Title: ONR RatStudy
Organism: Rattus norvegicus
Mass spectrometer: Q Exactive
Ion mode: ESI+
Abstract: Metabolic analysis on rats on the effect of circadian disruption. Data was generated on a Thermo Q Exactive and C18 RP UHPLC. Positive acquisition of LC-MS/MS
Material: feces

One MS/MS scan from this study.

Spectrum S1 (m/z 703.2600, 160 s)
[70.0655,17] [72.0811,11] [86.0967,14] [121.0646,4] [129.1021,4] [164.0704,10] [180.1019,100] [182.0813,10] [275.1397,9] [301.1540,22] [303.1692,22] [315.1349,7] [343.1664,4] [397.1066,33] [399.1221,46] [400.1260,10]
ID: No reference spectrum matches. No confident formula. Low-mass fragments fit 86.0967 C5H12N+, 72.0811 C4H10N+, 70.0655 C4H8N+.
